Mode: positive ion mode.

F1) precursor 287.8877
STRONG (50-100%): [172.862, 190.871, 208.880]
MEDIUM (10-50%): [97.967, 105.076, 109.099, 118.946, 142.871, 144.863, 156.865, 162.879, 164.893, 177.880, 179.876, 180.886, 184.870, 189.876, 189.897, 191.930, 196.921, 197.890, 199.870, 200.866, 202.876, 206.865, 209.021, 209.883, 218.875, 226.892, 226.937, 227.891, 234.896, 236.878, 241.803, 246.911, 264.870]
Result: Reads as inorganic or metal-containing ion. A better scan would help confirm this. Confidence 0.78. tR 1019 s.

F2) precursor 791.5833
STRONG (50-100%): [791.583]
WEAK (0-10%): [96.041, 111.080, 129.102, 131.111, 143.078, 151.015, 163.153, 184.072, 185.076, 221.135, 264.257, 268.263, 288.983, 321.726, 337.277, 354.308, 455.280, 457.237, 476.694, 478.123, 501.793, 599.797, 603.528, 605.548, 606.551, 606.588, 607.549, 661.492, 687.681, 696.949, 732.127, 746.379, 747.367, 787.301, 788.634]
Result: Tentative composition C46H81NO7P+. What was isolated is the M+1 isotope of that ion. tR 718 s.

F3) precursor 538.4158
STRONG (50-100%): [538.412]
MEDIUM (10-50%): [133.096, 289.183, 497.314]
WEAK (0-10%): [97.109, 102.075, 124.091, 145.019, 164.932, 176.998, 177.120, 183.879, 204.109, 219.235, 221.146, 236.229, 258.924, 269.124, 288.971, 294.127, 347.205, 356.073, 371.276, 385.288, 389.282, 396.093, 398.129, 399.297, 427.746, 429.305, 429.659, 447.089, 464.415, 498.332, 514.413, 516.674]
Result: Precursor loses C2H2O3 to 464.415. Small ions: 133.096 C5H13N2O2+. tR 751 s.

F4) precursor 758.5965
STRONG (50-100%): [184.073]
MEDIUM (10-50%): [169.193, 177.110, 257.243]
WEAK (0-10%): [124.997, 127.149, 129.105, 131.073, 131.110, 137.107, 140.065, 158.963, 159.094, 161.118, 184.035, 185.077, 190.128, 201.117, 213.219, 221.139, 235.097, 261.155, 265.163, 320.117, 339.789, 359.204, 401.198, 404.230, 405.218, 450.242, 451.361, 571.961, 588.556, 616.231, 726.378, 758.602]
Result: Small ions: 169.193 C12H25+, 127.149 C9H19+. tR 669 s.

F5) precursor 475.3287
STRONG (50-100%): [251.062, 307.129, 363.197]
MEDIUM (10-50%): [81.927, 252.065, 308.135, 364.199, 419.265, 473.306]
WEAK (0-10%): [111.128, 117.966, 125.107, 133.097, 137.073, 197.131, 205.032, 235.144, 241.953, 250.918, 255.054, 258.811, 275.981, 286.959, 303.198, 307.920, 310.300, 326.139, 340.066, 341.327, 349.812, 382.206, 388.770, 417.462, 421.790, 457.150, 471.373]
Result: Precursor loses C4H8 to 419.265. Small ions: 125.107 C7H13N2+. tR 741 s.

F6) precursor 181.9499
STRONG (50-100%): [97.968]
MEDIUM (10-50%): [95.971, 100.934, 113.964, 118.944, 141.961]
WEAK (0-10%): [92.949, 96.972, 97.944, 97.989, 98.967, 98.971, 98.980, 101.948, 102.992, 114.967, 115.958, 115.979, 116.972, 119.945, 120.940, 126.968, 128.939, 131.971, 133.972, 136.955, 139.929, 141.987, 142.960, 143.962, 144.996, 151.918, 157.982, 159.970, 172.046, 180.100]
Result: Reads as inorganic or metal-containing ion. Confidence 0.80. tR 995 s.

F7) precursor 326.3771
STRONG (50-100%): [326.377 [precursor]]
MEDIUM (10-50%): [186.221 [C12H28N+ (C10H20 lost)]]
WEAK (0-10%): [184.203, 187.223]
Result: [M]+ of C22H48N; a weak lead is Didecyl-dimethylammonium, CCCCCCCCCC[N+](C)(C)CCCCCCCCCC or something close to it. Likely class: Organonitrogen compounds. A better scan would help confirm this. Confidence 0.54. tR 607 s.
Ranked candidates for C22H48N [M]+: Didecyl-dimethylammonium, CCCCCCCCCC[N+](C)(C)CCCCCCCCCC: 0.54 | other: 0.46

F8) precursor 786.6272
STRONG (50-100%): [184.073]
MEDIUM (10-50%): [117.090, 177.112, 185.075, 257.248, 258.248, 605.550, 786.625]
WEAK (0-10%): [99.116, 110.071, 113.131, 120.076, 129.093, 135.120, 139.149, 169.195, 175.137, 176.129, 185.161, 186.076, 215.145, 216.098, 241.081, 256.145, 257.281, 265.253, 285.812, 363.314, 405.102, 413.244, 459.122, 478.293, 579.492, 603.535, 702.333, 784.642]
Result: Small ions: 169.195 C12H25+, 113.131 C8H17+, 99.116 C7H15+. tR 719 s.

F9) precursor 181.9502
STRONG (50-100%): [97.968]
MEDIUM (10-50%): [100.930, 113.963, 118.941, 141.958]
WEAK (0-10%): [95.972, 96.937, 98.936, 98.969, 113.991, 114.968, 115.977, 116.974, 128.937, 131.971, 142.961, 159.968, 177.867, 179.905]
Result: Reads as inorganic or metal-containing ion. Confidence 0.80. tR 1000 s.

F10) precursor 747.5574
STRONG (50-100%): [747.557 [precursor]]
MEDIUM (10-50%): [184.073 [C5H15NO4P+]]
WEAK (0-10%): [104.107 [C5H14NO+], 125.002, 128.052, 135.113 [C5H15N2O2+], 136.064, 153.069 [C12H9+], 158.973, 184.006, 186.073, 198.095, 204.085 [C8H14NO5+], 239.082, 333.996, 340.761, 340.878, 349.182, 355.210, 356.241 [C19H34NO5+], 363.102, 410.215, 417.221, 455.144, 481.324 [C24H50O7P+], 498.565, 501.094, 507.356 [C25H52N2O6P+], 519.245, 597.682, 605.547, 627.115, 666.071, 677.643, 744.089, 744.590]
Result: A weak lead: PC 32:2, C40H76NO8P, [M+NH4]+. A better scan would help confirm this. Confidence 0.57. tR 726 s.

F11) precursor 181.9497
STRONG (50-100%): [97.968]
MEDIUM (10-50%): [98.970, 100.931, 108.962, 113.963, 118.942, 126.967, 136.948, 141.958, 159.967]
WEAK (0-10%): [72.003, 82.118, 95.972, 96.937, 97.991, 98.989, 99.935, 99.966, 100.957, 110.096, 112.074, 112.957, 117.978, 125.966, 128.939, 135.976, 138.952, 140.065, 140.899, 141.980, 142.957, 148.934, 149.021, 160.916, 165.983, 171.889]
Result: Reads as inorganic or metal-containing ion. Confidence 0.80. tR 992 s.

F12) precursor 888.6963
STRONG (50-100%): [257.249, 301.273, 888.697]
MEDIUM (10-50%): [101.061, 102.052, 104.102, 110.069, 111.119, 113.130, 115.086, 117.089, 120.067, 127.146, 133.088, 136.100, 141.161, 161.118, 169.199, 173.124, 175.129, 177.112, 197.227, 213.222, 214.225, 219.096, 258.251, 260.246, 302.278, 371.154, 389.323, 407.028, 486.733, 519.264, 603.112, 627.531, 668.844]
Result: Small ions: 115.086 C5H11N2O+, 101.061 C5H9O2+. tR 731 s.

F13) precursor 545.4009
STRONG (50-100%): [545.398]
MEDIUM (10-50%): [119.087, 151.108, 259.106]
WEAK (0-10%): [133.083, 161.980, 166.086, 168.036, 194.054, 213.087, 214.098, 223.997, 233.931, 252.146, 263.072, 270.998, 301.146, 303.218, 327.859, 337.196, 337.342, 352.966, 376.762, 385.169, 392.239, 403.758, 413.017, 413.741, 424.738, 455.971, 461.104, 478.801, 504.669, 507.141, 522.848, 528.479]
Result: Tentative composition C28H58NaO8+. This ion alone may not settle the call. tR 632 s.

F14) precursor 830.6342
STRONG (50-100%): [133.081, 175.129, 213.217, 257.241, 301.267]
MEDIUM (10-50%): [89.062, 110.071 [C5H8N3+], 117.087, 120.080 [C8H10N+], 128.148, 129.099, 135.096, 159.088, 169.194 [C12H25+], 177.107, 193.134, 205.135, 221.129, 229.132, 258.245, 298.110, 302.266 [C17H36NO3+], 329.293 [C22H37N2+], 337.210, 339.290, 369.191, 369.917, 378.209, 389.315, 426.142, 459.256, 488.411 [C31H54NO3+], 509.229, 675.031, 814.619, 830.631 [precursor]]
Result: Tentative composition C45H89N3O8P+. This ion alone may not settle the call. Confidence 0.59. tR 714 s.

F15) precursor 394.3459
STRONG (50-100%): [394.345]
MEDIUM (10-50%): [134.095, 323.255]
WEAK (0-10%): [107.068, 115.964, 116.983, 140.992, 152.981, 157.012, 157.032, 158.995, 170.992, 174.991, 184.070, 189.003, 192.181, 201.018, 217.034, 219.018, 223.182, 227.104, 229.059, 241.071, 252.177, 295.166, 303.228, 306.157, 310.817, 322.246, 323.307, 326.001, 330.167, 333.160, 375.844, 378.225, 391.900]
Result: Tentative composition C28H44N+. tR 800 s.

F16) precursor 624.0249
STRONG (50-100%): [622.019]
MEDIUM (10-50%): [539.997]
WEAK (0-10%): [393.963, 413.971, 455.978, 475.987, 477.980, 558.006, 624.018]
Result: Reads as inorganic or metal-containing ion. A better scan would help confirm this. Confidence 0.73. tR 844 s.

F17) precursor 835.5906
STRONG (50-100%): [835.591 [precursor]]
WEAK (0-10%): [127.142, 133.062 [C4H9N2O3+], 136.074, 144.068, 146.067, 151.153, 169.191, 184.071 [C5H15NO4P+], 201.115, 225.118, 233.167, 235.055, 244.843, 258.144 [C9H25NO5P+], 284.061, 288.099, 336.117, 355.008, 401.201, 430.223, 437.207, 477.304 [C23H46N2O6P+], 490.043, 557.752, 563.301, 583.865, 601.991, 602.635, 614.585 [C41H76NO2+], 625.335, 651.504, 653.557, 705.820, 824.404, 830.344]
Result: Tentative composition C47H84N2O8P+. tR 710 s.

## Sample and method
Species: Homo sapiens
MS platform: maXis
Study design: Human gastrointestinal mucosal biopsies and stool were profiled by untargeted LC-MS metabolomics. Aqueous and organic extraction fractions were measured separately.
Method: aqueous extract, maXis
Material: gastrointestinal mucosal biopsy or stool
Title: Human dataset
Repository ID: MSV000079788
